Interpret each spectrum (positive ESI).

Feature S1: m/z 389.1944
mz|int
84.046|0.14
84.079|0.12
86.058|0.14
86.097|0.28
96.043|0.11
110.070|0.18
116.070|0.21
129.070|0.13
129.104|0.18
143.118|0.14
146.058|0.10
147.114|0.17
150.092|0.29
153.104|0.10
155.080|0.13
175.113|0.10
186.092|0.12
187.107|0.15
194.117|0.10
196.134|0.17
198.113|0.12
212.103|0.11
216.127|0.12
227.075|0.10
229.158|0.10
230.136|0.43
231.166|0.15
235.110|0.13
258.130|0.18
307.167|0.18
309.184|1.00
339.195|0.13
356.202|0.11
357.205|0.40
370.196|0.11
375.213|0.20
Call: By mass alone: 150.092 C9H12NO+, 129.070 C10H9+, 116.070 C5H10NO2+, 86.097 C5H12N+. Possible markers: 86.097 (leucine or isoleucine immonium). No confident formula. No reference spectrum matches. RT = 124 s

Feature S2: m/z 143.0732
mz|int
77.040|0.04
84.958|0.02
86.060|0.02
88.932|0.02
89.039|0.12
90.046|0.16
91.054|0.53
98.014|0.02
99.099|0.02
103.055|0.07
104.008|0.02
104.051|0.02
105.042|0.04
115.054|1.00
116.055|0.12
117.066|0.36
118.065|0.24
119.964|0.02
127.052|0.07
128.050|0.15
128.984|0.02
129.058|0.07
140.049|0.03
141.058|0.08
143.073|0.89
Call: By mass alone: 128.050 C9H6N+, 115.054 C9H7+, 103.055 C8H7+, 89.039 C7H5+. No confident formula. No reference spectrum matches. RT = 122 s

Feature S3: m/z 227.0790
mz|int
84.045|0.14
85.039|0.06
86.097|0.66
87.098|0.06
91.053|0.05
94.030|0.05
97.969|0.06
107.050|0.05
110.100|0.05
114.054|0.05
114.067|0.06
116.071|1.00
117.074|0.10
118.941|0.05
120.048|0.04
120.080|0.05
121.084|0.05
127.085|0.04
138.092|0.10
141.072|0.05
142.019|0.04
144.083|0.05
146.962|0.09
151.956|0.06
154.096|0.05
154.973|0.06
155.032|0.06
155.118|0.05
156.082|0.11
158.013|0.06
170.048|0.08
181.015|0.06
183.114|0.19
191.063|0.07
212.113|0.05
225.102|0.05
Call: Likely Tryptophan, NC(Cc1c[nH]c2ccccc12)C(=O)O (C11H12N2O2, [M+Na]+). Class: Indoles and derivatives. Another ion of the same compound would help confirm this. RT = 121 s

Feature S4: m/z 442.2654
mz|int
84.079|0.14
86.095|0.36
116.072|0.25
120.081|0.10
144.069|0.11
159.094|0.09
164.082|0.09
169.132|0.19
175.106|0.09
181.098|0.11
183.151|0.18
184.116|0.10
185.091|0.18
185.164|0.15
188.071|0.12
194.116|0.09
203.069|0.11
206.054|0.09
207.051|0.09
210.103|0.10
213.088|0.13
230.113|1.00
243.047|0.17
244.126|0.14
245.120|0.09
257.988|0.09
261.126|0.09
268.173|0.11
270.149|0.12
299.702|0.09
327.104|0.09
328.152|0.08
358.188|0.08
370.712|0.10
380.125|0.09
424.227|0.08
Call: Ion C20H36N5O6+, likely [M+H]+ of C20H35N5O6; structure open. A better scan would help confirm this. RT = 123 s

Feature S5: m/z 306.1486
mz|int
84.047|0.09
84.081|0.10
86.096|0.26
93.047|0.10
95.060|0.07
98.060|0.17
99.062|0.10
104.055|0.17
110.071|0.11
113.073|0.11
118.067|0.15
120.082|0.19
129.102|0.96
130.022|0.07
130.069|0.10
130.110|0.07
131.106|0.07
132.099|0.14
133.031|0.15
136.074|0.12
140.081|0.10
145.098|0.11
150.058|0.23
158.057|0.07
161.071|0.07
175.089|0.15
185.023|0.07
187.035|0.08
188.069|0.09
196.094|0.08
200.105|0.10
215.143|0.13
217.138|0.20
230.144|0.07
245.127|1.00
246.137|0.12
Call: Tentative composition C12H24N3O4S+. Class: Carboxylic acids and derivatives. RT = 125 s.
Possible structures for C12H23N3O4S [M+H]+ (probability): 5% CCC(NC(=O)C(C)N)C(=O)NC(CCSC)C(=O)O (in silico); 4% Gly-Val-Met, CSCCC(NC(=O)C(NC(=O)CN)C(C)C)C(=O)O; 3% CSCCC(NC(=O)C(CC(C)C)NC(N)=O)C(=O)O; 88% not listed

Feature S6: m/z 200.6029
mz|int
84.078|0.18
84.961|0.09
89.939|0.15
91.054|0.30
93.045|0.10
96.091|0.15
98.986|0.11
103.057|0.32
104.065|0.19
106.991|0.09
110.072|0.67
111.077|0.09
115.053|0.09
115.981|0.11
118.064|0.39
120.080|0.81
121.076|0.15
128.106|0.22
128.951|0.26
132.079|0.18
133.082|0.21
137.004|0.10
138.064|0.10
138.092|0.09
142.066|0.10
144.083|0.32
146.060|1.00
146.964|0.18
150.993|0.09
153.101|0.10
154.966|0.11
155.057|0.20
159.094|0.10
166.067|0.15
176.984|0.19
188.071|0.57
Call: No confident formula. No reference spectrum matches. RT = 122 s

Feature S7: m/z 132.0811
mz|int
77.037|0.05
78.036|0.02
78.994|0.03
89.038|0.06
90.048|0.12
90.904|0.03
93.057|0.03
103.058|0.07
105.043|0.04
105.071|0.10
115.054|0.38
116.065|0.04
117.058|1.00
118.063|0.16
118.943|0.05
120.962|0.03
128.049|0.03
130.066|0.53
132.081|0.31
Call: Losses from the precursor: NH3 to 115.054. The ion is C9H10N+. Class: Indoles and derivatives. A better scan would help confirm this. RT = 120 s

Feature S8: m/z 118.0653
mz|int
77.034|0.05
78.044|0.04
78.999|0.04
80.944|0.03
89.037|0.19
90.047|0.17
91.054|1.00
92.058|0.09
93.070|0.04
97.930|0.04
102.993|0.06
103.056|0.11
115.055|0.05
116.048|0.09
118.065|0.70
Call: Losses from the precursor: HCN to 91.054. The ion is C8H8N+. A better scan would help confirm this. RT = 119 s

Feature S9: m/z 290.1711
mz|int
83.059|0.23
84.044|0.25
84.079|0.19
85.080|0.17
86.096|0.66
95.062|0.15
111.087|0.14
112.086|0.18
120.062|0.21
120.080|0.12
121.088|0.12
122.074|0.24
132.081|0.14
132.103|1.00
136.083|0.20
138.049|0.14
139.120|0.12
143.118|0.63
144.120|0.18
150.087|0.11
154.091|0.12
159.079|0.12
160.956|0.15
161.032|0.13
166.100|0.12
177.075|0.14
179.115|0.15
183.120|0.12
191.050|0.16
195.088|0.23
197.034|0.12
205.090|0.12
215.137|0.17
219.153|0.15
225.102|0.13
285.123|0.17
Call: The ion is C12H24N3O5+. A better scan would help confirm this. RT = 127 s

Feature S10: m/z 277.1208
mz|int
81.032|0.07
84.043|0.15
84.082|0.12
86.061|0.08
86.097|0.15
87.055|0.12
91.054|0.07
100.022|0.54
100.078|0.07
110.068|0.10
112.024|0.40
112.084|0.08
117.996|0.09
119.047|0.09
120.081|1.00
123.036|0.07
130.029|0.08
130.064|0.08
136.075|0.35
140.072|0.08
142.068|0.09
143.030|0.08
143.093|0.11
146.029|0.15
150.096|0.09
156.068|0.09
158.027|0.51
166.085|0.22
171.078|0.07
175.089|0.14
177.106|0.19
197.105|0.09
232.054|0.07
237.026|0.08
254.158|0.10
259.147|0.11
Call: By mass alone: 130.064 C9H8N+, 120.081 C8H10N+, 91.054 C7H7+, 87.055 C3H7N2O+, 86.097 C5H12N+, 86.061 C4H8NO+. Possible markers: 120.081 (phenylalanine immonium), 86.097 (leucine or isoleucine immonium). No confident formula. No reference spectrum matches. RT = 128 s

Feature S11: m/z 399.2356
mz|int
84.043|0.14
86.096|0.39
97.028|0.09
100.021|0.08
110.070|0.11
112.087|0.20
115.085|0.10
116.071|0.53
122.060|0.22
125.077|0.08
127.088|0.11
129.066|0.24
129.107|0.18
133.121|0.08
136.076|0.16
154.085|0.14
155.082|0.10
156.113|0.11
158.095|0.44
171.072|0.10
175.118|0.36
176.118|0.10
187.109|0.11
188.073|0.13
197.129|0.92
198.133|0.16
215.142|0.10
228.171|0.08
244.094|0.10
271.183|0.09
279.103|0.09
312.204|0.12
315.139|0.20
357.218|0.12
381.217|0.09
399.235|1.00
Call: Assigned ions: 197.129 C10H17N2O2+, 116.071 C5H10NO2+. [M+H]+ of C17H30N6O5; a weak lead is Pyroglutamylisoleucylarginine, CCC(C)C(NC(=O)C1CCC(=O)N1)C(=O)NC(CCCN=C(N)N)C(=O)O or something close to it. RT = 119 s.
Possible structures for C17H30N6O5 [M+H]+ (probability): 14% Pyroglutamylisoleucylarginine, CCC(C)C(NC(=O)C1CCC(=O)N1)C(=O)NC(CCCN=C(N)N)C(=O)O; 10% CC(C)CC(NC(=O)C1CCC(=O)N1)C(=O)NC(CCCN=C(N)N)C(=O)O; 76% not listed

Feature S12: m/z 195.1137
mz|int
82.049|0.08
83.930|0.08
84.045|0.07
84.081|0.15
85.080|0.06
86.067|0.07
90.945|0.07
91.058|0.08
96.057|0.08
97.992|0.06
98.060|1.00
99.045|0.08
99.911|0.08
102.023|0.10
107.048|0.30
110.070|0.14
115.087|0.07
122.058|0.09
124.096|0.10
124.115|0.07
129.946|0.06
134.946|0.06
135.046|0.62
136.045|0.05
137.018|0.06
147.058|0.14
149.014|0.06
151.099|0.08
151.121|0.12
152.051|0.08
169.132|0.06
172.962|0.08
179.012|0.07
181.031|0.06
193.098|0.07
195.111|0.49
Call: The ion is C10H15N2O2+. A better scan would help confirm this. RT = 128 s

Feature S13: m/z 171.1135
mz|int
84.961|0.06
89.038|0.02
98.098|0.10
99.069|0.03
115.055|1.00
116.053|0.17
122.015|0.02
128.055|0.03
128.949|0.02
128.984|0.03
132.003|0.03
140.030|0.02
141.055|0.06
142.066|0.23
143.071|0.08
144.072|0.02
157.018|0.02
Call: Tentative composition C8H15N2O2+. Some main peaks are unassigned, so the spectrum may be mixed. RT = 120 s

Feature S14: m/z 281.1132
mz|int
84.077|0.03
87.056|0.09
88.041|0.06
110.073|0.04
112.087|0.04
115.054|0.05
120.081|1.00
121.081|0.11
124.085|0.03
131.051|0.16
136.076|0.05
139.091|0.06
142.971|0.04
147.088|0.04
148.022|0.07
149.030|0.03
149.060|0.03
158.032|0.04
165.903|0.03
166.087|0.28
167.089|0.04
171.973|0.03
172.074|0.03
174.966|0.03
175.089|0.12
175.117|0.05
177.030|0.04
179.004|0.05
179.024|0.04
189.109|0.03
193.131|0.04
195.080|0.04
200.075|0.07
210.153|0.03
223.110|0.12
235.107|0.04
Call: [M+H]+ of C13H16N2O5; a weak lead is Asp-Phe, NC(CC(=O)O)C(=O)NC(Cc1ccccc1)C(=O)O or something close to it. RT = 125 s.
Possible structures for C13H16N2O5 [M+H]+ (probability): 58% Asp-Phe, NC(CC(=O)O)C(=O)NC(Cc1ccccc1)C(=O)O; 11% H-phe-asp-oh, NC(Cc1ccccc1)C(=O)NC(CC(=O)O)C(=O)O; 9% beta-aspartyl-phenylalanine, NC(CC(=O)NC(Cc1ccccc1)C(=O)O)C(=O)O; 3% O=C(O)NCCC(=O)NC(Cc1ccccc1)C(=O)O (in silico); 19% not listed

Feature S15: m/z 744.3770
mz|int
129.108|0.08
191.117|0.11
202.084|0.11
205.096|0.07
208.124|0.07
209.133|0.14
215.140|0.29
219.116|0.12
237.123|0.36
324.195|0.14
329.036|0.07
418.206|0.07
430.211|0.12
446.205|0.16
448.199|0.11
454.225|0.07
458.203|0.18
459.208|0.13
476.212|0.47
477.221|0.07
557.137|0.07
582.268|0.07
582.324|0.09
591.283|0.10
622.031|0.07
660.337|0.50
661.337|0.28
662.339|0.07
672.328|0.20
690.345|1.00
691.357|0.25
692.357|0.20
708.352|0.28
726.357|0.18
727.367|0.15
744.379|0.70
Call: Losses from the precursor: 3 H2O to 690.345. No confident formula. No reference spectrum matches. RT = 121 s

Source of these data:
Source: Peptoniphilus sp. oral taxon 836
Instrument: maXis
Time: 72 h anaerobic incubation
Strain: Peptoniphilus sp. F0141
Extract: methanol
Method: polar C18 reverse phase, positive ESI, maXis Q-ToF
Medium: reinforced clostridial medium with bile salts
Material: bacterial culture
Title: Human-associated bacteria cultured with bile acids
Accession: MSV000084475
